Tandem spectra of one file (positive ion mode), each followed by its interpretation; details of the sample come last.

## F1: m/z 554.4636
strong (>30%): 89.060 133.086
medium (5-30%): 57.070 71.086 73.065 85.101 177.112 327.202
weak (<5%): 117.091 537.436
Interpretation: [M+NH4]+ of C29H60O8; a weak lead is CCCCCCCCCCCCCCCOCCOCCOCCOCCOCCOCCOCCO or something close to it. Retention time: 6.7 min.
Chance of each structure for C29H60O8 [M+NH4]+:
- CCCCCCCCCCCCCCCOCCOCCOCCOCCOCCOCCOCCO, p=0.65
- something else, p=0.35
Assigned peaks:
- 57.070 = C4H9+
- 71.086 = C5H11+
- 73.065 = C4H9O+
- 85.101 = C6H13+
- 117.091 = C6H13O2+
- 327.202 = C14H31O8+
- 537.436 = C29H61O8+

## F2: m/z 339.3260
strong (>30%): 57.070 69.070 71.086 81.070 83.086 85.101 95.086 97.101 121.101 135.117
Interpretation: [M+H-H2O]+ of C22H44O3; a weak lead is 8-hydroxydocosanoic acid, CCCCCCCCCCCCCCC(O)CCCCCCC(=O)O or something close to it. Likely class: Fatty Acyls. Retention time: 6.7 min.
Assigned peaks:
- 57.070 = C4H9+
- 69.070 = C5H9+
- 71.086 = C5H11+
- 81.070 = C6H9+
- 83.086 = C6H11+
- 85.101 = C6H13+
- 95.086 = C7H11+
- 97.101 = C7H13+
- 121.101 = C9H13+
- 135.117 = C10H15+

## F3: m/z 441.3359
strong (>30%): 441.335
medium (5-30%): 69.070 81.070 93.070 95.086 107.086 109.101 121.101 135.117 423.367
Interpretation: Ion formula probably C29H45O3+. A better scan would help confirm this. Retention time: 7.2 min.
Assigned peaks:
- 69.070 = C5H9+
- 81.070 = C6H9+
- 93.070 = C7H9+
- 95.086 = C7H11+
- 107.086 = C8H11+
- 109.101 = C8H13+
- 121.101 = C9H13+
- 135.117 = C10H15+
- 441.335 = precursor

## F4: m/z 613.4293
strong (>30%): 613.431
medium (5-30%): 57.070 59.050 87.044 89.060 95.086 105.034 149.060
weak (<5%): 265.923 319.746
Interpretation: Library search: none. No confident formula. Fragments with one fitting formula: 95.086 C7H11+, 89.060 C4H9O2+, 87.044 C4H7O2+, 59.050 C3H7O+, 57.070 C4H9+. Retention time: 6.8 min.

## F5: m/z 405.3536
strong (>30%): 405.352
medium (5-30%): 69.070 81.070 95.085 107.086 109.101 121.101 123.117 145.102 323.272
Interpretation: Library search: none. No confident formula. Fragments with one fitting formula: 145.102 C11H13+, 123.117 C9H15+, 121.101 C9H13+, 109.101 C8H13+, 107.086 C8H11+, 95.085 C7H11+, 81.070 C6H9+, 69.070 C5H9+. Retention time: 6.9 min.

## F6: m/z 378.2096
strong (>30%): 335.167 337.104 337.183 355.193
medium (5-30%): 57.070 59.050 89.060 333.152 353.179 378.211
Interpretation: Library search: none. No confident formula. Losses from the precursor: C2H7N to 333.152. Fragments with one fitting formula: 89.060 C4H9O2+, 59.050 C3H7O+, 57.070 C4H9+. Retention time: 6.8 min.

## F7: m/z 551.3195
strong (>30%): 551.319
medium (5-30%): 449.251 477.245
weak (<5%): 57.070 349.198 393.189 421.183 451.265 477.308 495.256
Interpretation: Likely formula C28H48O9 ([M+Na]+, ion C28H48NaO9+). This ion alone may not settle the call. Retention time: 6.6 min.
Assigned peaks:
- 393.189 = C19H30NaO7+
- 421.183 = C20H30NaO8+
- 449.251 = C23H38NaO7+
- 477.245 = C24H38NaO8+
- 495.256 = C24H40NaO9+
- 551.319 = precursor

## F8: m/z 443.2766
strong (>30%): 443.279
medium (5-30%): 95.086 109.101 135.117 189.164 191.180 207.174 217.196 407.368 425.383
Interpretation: Ion formula probably C25H40NaO5+. Retention time: 7.1 min.
Assigned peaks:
- 95.086 = C7H11+
- 109.101 = C8H13+
- 135.117 = C10H15+
- 189.164 = C14H21+
- 191.180 = C14H23+
- 207.174 = C14H23O+
- 217.196 = C16H25+
- 443.279 = precursor

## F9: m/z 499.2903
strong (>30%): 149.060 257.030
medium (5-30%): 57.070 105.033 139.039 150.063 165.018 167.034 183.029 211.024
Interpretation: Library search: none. Tentative formulas, best first: C26H43O9+, score 0.89. Under C26H43O9+: fragment formulas: 257.030 C10H9O8+, 211.024 C9H7O6+, 183.029 C8H7O5+, 167.034 C8H7O4+, 165.018 C8H5O4+, 149.060 C9H9O2+, 139.039 C7H7O3+, 105.033 C7H5O+, 57.070 C4H9+. Retention time: 6.9 min.

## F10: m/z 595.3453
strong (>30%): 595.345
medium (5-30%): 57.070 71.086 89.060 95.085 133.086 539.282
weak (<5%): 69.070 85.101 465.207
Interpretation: Ion formula probably C30H52NaO10+. A better scan would help confirm this. Retention time: 6.9 min.
Assigned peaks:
- 57.070 = C4H9+
- 69.070 = C5H9+
- 71.086 = C5H11+
- 85.101 = C6H13+
- 89.060 = C4H9O2+
- 95.085 = C7H11+
- 133.086 = C6H13O3+
- 539.282 = C26H44NaO10+
- 595.345 = precursor

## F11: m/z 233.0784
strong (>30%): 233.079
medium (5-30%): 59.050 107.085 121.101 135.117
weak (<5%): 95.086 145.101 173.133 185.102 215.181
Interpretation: Ion formula probably C11H14NaO4+. Retention time: 7.0 min.
Assigned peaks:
- 59.050 = C3H7O+
- 95.086 = C7H11+
- 107.085 = C8H11+
- 121.101 = C9H13+
- 233.079 = precursor

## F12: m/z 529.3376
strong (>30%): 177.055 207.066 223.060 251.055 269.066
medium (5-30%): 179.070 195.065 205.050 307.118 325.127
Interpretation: Ion formula probably C28H49O9+. This ion alone may not settle the call. Retention time: 6.6 min.
Assigned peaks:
- 177.055 = C10H9O3+
- 179.070 = C10H11O3+
- 195.065 = C10H11O4+
- 205.050 = C11H9O4+
- 207.066 = C11H11O4+
- 223.060 = C11H11O5+
- 251.055 = C12H11O6+
- 269.066 = C12H13O7+

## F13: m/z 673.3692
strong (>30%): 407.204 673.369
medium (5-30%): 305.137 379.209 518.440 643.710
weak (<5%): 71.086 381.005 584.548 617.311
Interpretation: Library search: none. Tentative formulas, best first: C39H54NaO8+, score 0.13. Retention time: 6.9 min.

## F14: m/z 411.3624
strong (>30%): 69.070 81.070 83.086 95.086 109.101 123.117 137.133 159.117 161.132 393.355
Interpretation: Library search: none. No confident formula. Fragments with one fitting formula: 161.132 C12H17+, 159.117 C12H15+, 137.133 C10H17+, 123.117 C9H15+, 109.101 C8H13+, 95.086 C7H11+, 83.086 C6H11+, 81.070 C6H9+, 69.070 C5H9+. Retention time: 6.8 min.

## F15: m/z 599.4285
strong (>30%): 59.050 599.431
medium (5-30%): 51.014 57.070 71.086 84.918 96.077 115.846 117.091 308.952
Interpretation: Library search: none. Tentative formulas, best first: C30H64O9P+, score 0.42. Fragments with one fitting formula: 117.091 C6H13O2+, 71.086 C5H11+, 59.050 C3H7O+, 57.070 C4H9+. Retention time: 7.3 min.

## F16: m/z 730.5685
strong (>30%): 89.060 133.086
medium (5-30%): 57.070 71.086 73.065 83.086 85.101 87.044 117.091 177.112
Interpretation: Ion formula probably C37H80NO12+. Retention time: 6.6 min.
Chance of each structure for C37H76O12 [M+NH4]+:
- CCCCCCCCCCCCCCCOCCOCCOCCOCCOCCOCCOCCOCCOCCOCCOCCO, p=0.50
- something else, p=0.50
Assigned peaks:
- 57.070 = C4H9+
- 71.086 = C5H11+
- 73.065 = C4H9O+
- 83.086 = C6H11+
- 85.101 = C6H13+
- 87.044 = C4H7O2+
- 89.060 = C4H9O2+
- 117.091 = C6H13O2+
- 133.086 = C6H13O3+
- 177.112 = C8H17O4+

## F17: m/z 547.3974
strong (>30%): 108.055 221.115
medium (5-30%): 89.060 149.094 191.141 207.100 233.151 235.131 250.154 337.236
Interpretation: Ion formula probably C31H56NaO6+. This ion alone may not settle the call. Retention time: 7.0 min.
Assigned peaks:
- 149.094 = C8H14NaO+
- 191.141 = C11H20NaO+
- 207.100 = C10H16NaO3+
- 221.115 = C11H18NaO3+
- 233.151 = C13H22NaO2+
- 235.131 = C12H20NaO3+

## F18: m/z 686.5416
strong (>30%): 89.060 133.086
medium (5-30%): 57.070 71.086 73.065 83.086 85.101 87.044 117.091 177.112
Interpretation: [M+NH4]+ of C35H72O11; a weak lead is CCCCCCCCCCCCCCCOCCOCCOCCOCCOCCOCCOCCOCCOCCOCCO or something close to it. Likely class: Organooxygen compounds. Retention time: 6.6 min.
Chance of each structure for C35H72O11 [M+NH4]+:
- CCCCCCCCCCCCCCCOCCOCCOCCOCCOCCOCCOCCOCCOCCOCCO, p=0.40
- something else, p=0.60
Assigned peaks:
- 57.070 = C4H9+
- 71.086 = C5H11+
- 73.065 = C4H9O+
- 83.086 = C6H11+
- 85.101 = C6H13+
- 87.044 = C4H7O2+
- 89.060 = C4H9O2+
- 117.091 = C6H13O2+
- 133.086 = C6H13O3+
- 177.112 = C8H17O4+

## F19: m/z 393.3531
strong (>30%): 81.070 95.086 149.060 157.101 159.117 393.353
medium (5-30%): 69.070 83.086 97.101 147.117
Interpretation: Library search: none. No confident formula. Fragments with one fitting formula: 159.117 C12H15+, 157.101 C12H13+, 147.117 C11H15+, 97.101 C7H13+, 95.086 C7H11+, 83.086 C6H11+, 81.070 C6H9+, 69.070 C5H9+. Retention time: 7.0 min.

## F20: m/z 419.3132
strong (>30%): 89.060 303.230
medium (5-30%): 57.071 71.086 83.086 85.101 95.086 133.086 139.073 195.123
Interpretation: Likely formula C24H44O4 ([M+Na]+, ion C24H44NaO4+). Likely class: Fatty Acyls. Retention time: 7.0 min.
Chance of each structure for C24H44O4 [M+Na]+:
- 8-hexanoyloxyoctadec-9-enoic acid, CCCCCCCCC=CC(CCCCCCC(=O)O)OC(=O)CCCCC, p=0.30
- 12-hexanoyloxyoctadec-9-enoic acid, CCCCCCC(CC=CCCCCCCCC(=O)O)OC(=O)CCCCC, p=0.10
- 2-hexanoyloxyoctadec-9-enoic acid, CCCCCCCCC=CCCCCCCC(OC(=O)CCCCC)C(=O)O, p=0.04
- something else, p=0.56
Assigned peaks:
- 57.071 = C4H9+
- 71.086 = C5H11+
- 83.086 = C6H11+
- 85.101 = C6H13+
- 95.086 = C7H11+
- 139.073 = C6H12NaO2+
- 303.230 = C18H32NaO2+

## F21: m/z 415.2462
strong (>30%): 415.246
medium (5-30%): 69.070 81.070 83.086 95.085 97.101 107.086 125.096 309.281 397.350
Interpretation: Ion formula probably C23H36NaO5+. Retention time: 6.8 min.
Assigned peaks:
- 69.070 = C5H9+
- 81.070 = C6H9+
- 83.086 = C6H11+
- 95.085 = C7H11+
- 97.101 = C7H13+
- 107.086 = C8H11+
- 125.096 = C8H13O+
- 415.246 = precursor

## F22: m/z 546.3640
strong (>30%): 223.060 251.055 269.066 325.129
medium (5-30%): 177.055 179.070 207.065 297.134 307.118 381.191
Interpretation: Likely formula C28H48O9 ([M+NH4]+, ion C28H52NO9+). Retention time: 6.6 min.
Assigned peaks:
- 177.055 = C10H9O3+
- 179.070 = C10H11O3+
- 207.065 = C11H11O4+
- 223.060 = C11H11O5+
- 251.055 = C12H11O6+
- 269.066 = C12H13O7+
- 297.134 = C15H21O6+

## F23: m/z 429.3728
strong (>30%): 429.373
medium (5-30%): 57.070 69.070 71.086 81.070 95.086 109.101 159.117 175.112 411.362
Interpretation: [M+H]+ of C29H48O2; a weak lead is CCC(CCC(C)C1CCC2C3C(=O)C=C4CC(O)CCC4(C)C3CCC12C)C(C)C or something close to it. Likely class: Steroids and steroid derivatives. Retention time: 7.4 min.
Chance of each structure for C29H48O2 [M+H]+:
- CCC(CCC(C)C1CCC2C3C(=O)C=C4CC(O)CCC4(C)C3CCC12C)C(C)C, p=0.38
- Stigmastane-3,6-dione, CCC(CCC(C)C1CCC2C3CC(=O)C4CC(=O)CCC4(C)C3CCC12C)C(C)C, p=0.08
- CCC(CCC(C)C1CCC2C3C(C=O)=C4CC(O)CCC4(C)C3CCC12C)C(C)C, p=0.04
- CCC(CCC(C)C1CCC2C3C(=O)C(=O)C4CCCCC4(C)C3CCC12C)C(C)C, p=0.03
- something else, p=0.47
Assigned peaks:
- 57.070 = C4H9+
- 69.070 = C5H9+
- 71.086 = C5H11+
- 81.070 = C6H9+
- 95.086 = C7H11+
- 109.101 = C8H13+
- 159.117 = C12H15+
- 175.112 = C12H15O+
- 411.362 = C29H47O+
- 429.373 = precursor

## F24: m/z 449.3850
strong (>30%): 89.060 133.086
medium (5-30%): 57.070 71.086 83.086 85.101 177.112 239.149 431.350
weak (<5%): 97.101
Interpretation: [M+H]+ of C25H52O6; a weak lead is CCCCCCCCCCCCCCCOCCOCCOCCOCCOCCO or something close to it. Likely class: Organooxygen compounds. Retention time: 6.7 min.
Chance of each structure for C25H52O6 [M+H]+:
- CCCCCCCCCCCCCCCOCCOCCOCCOCCOCCO, p=0.62
- something else, p=0.38
Assigned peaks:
- 57.070 = C4H9+
- 71.086 = C5H11+
- 83.086 = C6H11+
- 85.101 = C6H13+
- 97.101 = C7H13+
- 239.149 = C10H23O6+

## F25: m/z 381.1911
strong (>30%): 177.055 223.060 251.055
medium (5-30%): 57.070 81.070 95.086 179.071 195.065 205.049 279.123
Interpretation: Ion formula probably C20H29O7+. Retention time: 6.6 min.
Assigned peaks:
- 57.070 = C4H9+
- 81.070 = C6H9+
- 95.086 = C7H11+
- 177.055 = C10H9O3+
- 179.071 = C10H11O3+
- 195.065 = C10H11O4+
- 205.049 = C11H9O4+
- 223.060 = C11H11O5+
- 251.055 = C12H11O6+
- 279.123 = C15H19O5+

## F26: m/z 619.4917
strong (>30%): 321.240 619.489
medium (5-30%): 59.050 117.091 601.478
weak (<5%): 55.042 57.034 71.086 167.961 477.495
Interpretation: Ion formula probably C36H68NaO6+. Retention time: 7.2 min.
Assigned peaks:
- 57.034 = C3H5O+
- 59.050 = C3H7O+
- 71.086 = C5H11+
- 117.091 = C6H13O2+
- 321.240 = C18H34NaO3+
- 619.489 = precursor

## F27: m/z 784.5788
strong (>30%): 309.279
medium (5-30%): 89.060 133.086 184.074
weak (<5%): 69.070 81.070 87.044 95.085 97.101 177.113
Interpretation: Likely formula C40H78O13 ([M+NH4]+, ion C40H82NO13+). A better scan would help confirm this. Retention time: 6.7 min.
Chance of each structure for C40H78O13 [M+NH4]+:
- CCCCCCCCC=CCCCCCCCC(=O)OCCOCCOCCOCCOCCOCCOCCOCCOCCOCCOCCO (in silico), p=0.16
- something else, p=0.84
Assigned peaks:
- 89.060 = C4H9O2+
- 133.086 = C6H13O3+
- 184.074 = C9H12O4+•
- 309.279 = C20H37O2+

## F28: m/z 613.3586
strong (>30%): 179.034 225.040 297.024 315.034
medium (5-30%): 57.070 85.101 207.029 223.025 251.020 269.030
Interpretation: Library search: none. No confident formula. Fragments with one fitting formula: 85.101 C6H13+, 57.070 C4H9+. Retention time: 7.2 min.

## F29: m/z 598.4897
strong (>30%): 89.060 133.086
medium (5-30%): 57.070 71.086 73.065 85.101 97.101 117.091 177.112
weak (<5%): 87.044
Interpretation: [M+NH4]+ of C31H64O9; a weak lead is CCCCCCCCCCCCCCCOCCOCCOCCOCCOCCOCCOCCOCCO or something close to it. Likely class: Organooxygen compounds. Retention time: 6.7 min.
Chance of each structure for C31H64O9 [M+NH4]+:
- CCCCCCCCCCCCCCCOCCOCCOCCOCCOCCOCCOCCOCCO, p=0.65
- something else, p=0.35
Assigned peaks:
- 57.070 = C4H9+
- 71.086 = C5H11+
- 73.065 = C4H9O+
- 85.101 = C6H13+
- 87.044 = C4H7O2+
- 97.101 = C7H13+
- 117.091 = C6H13O2+

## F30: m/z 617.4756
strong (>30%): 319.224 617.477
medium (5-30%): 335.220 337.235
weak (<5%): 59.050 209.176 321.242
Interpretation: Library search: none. Tentative formulas, best first: C36H66NaO6+, score 0.10. Retention time: 7.3 min.

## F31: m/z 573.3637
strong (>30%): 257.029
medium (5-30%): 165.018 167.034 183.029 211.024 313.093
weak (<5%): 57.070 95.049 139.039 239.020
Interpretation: Ion formula probably C30H53O10+. This ion alone may not settle the call. Retention time: 6.9 min.
Assigned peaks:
- 139.039 = C7H7O3+
- 165.018 = C8H5O4+
- 167.034 = C8H7O4+
- 183.029 = C8H7O5+
- 211.024 = C9H7O6+
- 257.029 = C10H9O8+
- 313.093 = C14H17O8+

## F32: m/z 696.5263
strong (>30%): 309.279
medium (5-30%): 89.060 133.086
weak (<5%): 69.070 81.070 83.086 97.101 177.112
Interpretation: [M+NH4]+ of C36H70O11; a weak lead is CCCCCCCCC=CCCCCCCCC(=O)OCCOCCOCCOCCOCCOCCOCCOCCOCCO or something close to it. Likely class: Fatty Acyls. Retention time: 6.7 min.
Chance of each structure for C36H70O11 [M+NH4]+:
- CCCCCCCCC=CCCCCCCCC(=O)OCCOCCOCCOCCOCCOCCOCCOCCOCCO, p=0.65
- something else, p=0.35
Assigned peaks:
- 89.060 = C4H9O2+
- 133.086 = C6H13O3+
- 309.279 = C20H37O2+

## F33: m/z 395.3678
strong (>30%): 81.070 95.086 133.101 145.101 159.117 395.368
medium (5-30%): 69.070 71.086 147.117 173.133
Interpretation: Likely formula C29H50O2 ([M+H-2H2O]+, ion C29H47+). Likely class: Steroids and steroid derivatives. Retention time: 7.3 min.
Assigned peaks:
- 69.070 = C5H9+
- 71.086 = C5H11+
- 81.070 = C6H9+
- 95.086 = C7H11+
- 133.101 = C10H13+
- 145.101 = C11H13+
- 147.117 = C11H15+
- 159.117 = C12H15+
- 173.133 = C13H17+
- 395.368 = precursor

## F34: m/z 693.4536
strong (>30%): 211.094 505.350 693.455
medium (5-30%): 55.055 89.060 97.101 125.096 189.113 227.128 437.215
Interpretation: Ion formula probably C37H66NaO10+. Retention time: 7.1 min.
Assigned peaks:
- 55.055 = C4H7+
- 97.101 = C7H13+
- 125.096 = C8H13O+
- 189.113 = C9H17O4+
- 211.094 = C9H16NaO4+
- 227.128 = C12H19O4+
- 437.215 = C21H34NaO8+
- 505.350 = C28H50NaO6+
- 693.455 = precursor

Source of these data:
Organism or sample type: Homo sapiens
Acquired on: Q Exactive
Material: saliva swab
Clinical group: Staphylococcus aureus device infection
Treatment: bacteriophage therapy with antibiotics
Method: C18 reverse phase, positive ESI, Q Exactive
Time: day 3
Extract: methanol-water (4:1)
Dataset: Bacteriophage
Accession: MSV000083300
